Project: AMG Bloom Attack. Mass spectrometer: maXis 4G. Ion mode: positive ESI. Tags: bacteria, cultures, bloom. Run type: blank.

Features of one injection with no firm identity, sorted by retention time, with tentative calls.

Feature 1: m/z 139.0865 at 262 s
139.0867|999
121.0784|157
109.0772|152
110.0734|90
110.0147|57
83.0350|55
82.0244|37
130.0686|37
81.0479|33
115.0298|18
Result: Composition C7H11N2O+; not identified further. A better scan would help confirm this.

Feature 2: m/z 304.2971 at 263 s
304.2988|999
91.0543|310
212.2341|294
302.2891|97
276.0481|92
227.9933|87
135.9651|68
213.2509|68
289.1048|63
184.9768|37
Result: Composition C21H38N+; not identified further. A better scan would help confirm this.

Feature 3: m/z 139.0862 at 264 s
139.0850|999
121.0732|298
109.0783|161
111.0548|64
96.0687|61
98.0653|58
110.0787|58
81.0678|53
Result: Composition C7H11N2O+; not identified further. A better scan would help confirm this.

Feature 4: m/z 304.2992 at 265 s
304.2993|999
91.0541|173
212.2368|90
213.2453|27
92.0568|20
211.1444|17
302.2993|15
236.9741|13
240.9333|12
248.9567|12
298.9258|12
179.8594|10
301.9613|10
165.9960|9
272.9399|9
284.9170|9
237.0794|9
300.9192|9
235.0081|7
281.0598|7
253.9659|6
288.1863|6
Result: Composition C21H38N+; not identified further. A better scan would help confirm this. Estimated probability 0.97.
Peak assignments: 91.0541 = C7H7+ | 212.2368 = C14H30N+ | 304.2993 = precursor

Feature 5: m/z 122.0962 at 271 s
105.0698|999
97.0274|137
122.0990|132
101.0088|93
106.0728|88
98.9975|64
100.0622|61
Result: Composition C8H12N+; not identified further. A better scan would help confirm this. Estimated probability 0.97.
Peak assignments: 105.0698 = C8H9+

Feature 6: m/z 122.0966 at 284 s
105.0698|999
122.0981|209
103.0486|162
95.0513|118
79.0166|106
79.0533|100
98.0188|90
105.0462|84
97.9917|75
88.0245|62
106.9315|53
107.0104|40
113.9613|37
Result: Composition C8H12N+; not identified further. A better scan would help confirm this. Estimated probability 0.97.
Peak assignments: 79.0533 = C6H7+ | 105.0698 = C8H9+

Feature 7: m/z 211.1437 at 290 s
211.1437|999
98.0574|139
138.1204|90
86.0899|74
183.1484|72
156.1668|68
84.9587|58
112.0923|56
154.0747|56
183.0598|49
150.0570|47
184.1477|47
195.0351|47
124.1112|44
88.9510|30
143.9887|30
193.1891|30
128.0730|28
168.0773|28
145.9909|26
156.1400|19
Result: Composition C11H19N2O2+; not identified further. A better scan would help confirm this.

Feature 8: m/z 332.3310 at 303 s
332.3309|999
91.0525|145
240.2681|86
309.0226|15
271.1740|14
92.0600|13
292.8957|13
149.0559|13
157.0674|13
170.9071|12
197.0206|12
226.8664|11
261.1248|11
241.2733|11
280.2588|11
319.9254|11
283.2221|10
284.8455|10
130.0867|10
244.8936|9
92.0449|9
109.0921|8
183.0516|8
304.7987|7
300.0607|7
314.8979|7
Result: Tentatively Benzyl-dimethyl-tetradecylammonium, CCCCCCCCCCCCCC[N+](C)(C)Cc1ccccc1 or a related isomer (C23H42N, [M]+). Estimated probability 0.56.
Peak assignments: 91.0525 = C7H7+ | 240.2681 = C16H34N+ | 332.3309 = precursor
Possible structures (probability): Benzyl-dimethyl-tetradecylammonium, CCCCCCCCCCCCCC[N+](C)(C)Cc1ccccc1 as [M]+: 0.56 | N-benzylhexadecan-1-amine, CCCCCCCCCCCCCCCCNCc1ccccc1 as [M+H]+: 0.08 | Piptamine(antibiotic), CCCCCCCCCCCCCCCN(C)Cc1ccccc1 as [M+H]+: 0.07 | not listed: 0.29

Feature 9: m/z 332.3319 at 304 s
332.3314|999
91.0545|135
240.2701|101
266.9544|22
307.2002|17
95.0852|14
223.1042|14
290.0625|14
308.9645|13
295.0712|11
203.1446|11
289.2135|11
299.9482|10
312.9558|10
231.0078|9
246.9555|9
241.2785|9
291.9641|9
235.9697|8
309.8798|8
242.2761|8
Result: Tentatively Benzyl-dimethyl-tetradecylammonium, CCCCCCCCCCCCCC[N+](C)(C)Cc1ccccc1 or a related isomer (C23H42N, [M]+). Class: Benzene and substituted derivatives. A better scan would help confirm this. Estimated probability 0.52.
Peak assignments: 91.0545 = C7H7+ | 95.0852 = C7H11+ | 240.2701 = C16H34N+ | 332.3314 = precursor
Possible structures (probability): Benzyl-dimethyl-tetradecylammonium, CCCCCCCCCCCCCC[N+](C)(C)Cc1ccccc1 as [M]+: 0.52 | N-benzylhexadecan-1-amine, CCCCCCCCCCCCCCCCNCc1ccccc1 as [M+H]+: 0.06 | Piptamine(antibiotic), CCCCCCCCCCCCCCCN(C)Cc1ccccc1 as [M+H]+: 0.05 | not listed: 0.37

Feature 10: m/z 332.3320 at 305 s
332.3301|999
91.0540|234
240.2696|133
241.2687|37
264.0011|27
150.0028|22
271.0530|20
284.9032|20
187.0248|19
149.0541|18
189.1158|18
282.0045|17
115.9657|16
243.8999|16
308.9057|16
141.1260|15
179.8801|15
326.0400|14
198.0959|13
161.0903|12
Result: Tentatively Benzyl-dimethyl-tetradecylammonium, CCCCCCCCCCCCCC[N+](C)(C)Cc1ccccc1 or a related isomer (C23H42N, [M]+). A better scan would help confirm this. Estimated probability 0.52.
Peak assignments: 91.0540 = C7H7+ | 240.2696 = C16H34N+ | 332.3301 = precursor
Possible structures (probability): Benzyl-dimethyl-tetradecylammonium, CCCCCCCCCCCCCC[N+](C)(C)Cc1ccccc1 as [M]+: 0.52 | N-benzylhexadecan-1-amine, CCCCCCCCCCCCCCCCNCc1ccccc1 as [M+H]+: 0.06 | Piptamine(antibiotic), CCCCCCCCCCCCCCCN(C)Cc1ccccc1 as [M+H]+: 0.05 | not listed: 0.37

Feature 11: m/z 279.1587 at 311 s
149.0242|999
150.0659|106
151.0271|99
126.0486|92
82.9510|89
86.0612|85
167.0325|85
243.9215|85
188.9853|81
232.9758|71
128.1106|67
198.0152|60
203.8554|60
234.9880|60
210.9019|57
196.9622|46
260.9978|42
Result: Likely formula C16H22O4 ([M+H]+, ion C16H23O4+). Class: Benzene and substituted derivatives. Estimated probability 0.81.
Peak assignments: 149.0242 = C8H5O3+ | 167.0325 = C8H7O4+

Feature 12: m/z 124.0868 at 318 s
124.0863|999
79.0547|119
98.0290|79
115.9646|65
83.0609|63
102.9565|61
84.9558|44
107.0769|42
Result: Ion formula probably C6H10N3+.

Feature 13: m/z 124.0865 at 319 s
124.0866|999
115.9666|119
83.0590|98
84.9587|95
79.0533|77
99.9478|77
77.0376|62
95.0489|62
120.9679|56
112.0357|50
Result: Ion formula probably C6H10N3+.

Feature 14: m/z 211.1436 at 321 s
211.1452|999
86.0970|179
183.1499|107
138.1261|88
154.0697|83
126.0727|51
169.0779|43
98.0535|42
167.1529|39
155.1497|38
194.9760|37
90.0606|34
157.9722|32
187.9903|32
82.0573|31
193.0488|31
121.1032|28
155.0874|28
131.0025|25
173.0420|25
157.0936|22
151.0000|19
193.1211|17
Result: Likely formula C11H18N2O2 ([M+H]+, ion C11H19N2O2+).

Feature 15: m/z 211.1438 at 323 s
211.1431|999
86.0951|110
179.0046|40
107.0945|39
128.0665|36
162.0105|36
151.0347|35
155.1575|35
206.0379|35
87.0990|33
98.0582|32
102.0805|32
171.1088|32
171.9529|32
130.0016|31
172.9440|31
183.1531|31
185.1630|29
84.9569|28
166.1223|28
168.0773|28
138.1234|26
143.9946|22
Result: Ion formula probably C11H19N2O2+. A better scan would help confirm this.

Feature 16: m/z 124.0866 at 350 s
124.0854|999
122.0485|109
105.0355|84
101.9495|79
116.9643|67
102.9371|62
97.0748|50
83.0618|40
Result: Ion formula probably C6H10N3+. A better scan would help confirm this.
